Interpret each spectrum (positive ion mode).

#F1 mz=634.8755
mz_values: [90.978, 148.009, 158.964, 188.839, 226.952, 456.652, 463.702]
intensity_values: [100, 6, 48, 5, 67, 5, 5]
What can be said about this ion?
Likely inorganic or metal-containing ion. It comes off at 679 s.

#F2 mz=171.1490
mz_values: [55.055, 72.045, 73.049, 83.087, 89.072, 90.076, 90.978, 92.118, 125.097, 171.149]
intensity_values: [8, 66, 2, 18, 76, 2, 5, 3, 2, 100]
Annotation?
Likely 3-Cyclohexyl-1,1-dimethylurea, CN(C)C(=O)NC1CCCCC1 (C9H18N2O, [M+H]+). It comes off at 679 s.
Assigned peaks: 55.055 C4H7+; 72.045 C3H6NO+ (loss of C6H13N); 83.087 C6H11+ (piece *C1CCCCC1); 89.072 C3H9N2O+ (loss of C6H10); 171.149 C9H19N2O+ (precursor)
Chance of each structure for C9H18N2O [M+H]+: 3-Cyclohexyl-1,1-dimethylurea, CN(C)C(=O)NC1CCCCC1: 0.71; other: 0.29

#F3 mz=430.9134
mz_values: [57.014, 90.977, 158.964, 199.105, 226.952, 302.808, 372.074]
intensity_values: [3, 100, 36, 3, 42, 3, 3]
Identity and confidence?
Likely inorganic or metal-containing ion. It comes off at 679 s.

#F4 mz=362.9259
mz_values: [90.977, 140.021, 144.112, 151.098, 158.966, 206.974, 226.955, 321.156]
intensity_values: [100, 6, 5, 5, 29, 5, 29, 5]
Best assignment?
Likely inorganic or metal-containing ion. It comes off at 680 s.

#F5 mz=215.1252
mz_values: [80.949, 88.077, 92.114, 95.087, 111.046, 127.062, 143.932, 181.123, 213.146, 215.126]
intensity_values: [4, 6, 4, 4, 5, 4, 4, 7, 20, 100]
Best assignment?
No annotation. It comes off at 682 s.

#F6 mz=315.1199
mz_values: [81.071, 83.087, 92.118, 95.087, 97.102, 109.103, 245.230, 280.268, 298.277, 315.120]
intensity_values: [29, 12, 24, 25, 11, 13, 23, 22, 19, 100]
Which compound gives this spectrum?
Fragments with one fitting formula: 109.103 C8H13+, 97.102 C7H13+, 95.087 C7H11+, 83.087 C6H11+, 81.071 C6H9+. It comes off at 682 s.

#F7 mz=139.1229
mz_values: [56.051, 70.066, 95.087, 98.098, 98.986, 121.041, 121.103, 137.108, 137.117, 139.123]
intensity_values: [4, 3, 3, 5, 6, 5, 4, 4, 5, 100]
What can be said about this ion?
Ion formula C8H15N2+; adduct and structure open. It comes off at 682 s.

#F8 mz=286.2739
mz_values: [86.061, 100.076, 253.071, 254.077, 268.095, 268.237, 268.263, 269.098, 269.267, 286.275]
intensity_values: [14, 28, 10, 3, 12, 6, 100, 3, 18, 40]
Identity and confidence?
C17H36NO2+; most likely C17H35NO2 as [M+H]+. No structure assigned. It comes off at 684 s.
Assigned peaks: 86.061 C4H8NO+; 100.076 C5H10NO+; 268.263 C17H34NO+ (loss of H2O); 286.275 C17H36NO2+ (precursor)

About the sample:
Source given for the study: Law enforcement seizures, Powder
Study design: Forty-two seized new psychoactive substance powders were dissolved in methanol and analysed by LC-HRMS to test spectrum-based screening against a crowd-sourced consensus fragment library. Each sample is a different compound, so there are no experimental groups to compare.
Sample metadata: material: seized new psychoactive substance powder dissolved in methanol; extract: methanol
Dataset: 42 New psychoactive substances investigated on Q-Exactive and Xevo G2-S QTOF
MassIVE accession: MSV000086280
